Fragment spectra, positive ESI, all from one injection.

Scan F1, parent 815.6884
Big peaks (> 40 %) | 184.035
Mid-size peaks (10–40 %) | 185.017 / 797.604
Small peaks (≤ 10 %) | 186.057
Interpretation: Ion formula probably C47H94N2O6P+. The selected precursor is its M+2 isotope peak. RT = 23.2 min

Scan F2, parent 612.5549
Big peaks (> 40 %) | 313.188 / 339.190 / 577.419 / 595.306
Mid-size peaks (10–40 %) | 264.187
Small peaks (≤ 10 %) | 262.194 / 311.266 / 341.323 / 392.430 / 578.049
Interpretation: Ion formula probably C37H74NO5+. RT = 23.4 min

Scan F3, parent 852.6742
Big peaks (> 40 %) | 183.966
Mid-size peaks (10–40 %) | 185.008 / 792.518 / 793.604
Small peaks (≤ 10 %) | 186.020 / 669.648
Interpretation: Ion formula probably C50H93NO7P+. The selected precursor is its M+2 isotope peak. RT = 22.9 min

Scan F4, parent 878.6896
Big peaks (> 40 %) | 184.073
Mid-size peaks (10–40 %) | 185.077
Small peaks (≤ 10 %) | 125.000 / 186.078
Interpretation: A weak lead: PC O-44:6, C52H94NO7P, [M+H]+. The selected precursor is its M+2 isotope peak. Confidence 0.63. RT = 23.1 min

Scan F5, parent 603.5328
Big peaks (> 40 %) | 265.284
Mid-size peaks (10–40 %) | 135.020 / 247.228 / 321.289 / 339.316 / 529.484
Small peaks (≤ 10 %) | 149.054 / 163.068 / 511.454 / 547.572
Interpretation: Ion formula probably C39H71O4+. This scan alone may not settle the call. Some main peaks are unassigned, so the spectrum may be mixed. RT = 23.3 min

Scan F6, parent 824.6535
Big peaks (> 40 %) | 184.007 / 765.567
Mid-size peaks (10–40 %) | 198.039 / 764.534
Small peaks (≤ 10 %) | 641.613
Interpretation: Ion formula probably C48H91NO7P+. This scan alone may not settle the call. Confidence 0.87. RT = 23.1 min

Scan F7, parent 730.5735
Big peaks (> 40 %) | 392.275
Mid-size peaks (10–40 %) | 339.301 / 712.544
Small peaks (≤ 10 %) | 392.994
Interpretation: Ion formula probably C41H81NO7P+. This scan alone may not settle the call. RT = 22.9 min

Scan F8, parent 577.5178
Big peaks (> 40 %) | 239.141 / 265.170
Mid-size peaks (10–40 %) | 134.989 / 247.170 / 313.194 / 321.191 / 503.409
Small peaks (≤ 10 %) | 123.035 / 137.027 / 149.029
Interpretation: The ion is C37H69O4+. This scan alone may not settle the call. Some main peaks are unassigned, so the spectrum may be mixed. RT = 23.2 min

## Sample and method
Acquired on: LTQ Velos ETD
Run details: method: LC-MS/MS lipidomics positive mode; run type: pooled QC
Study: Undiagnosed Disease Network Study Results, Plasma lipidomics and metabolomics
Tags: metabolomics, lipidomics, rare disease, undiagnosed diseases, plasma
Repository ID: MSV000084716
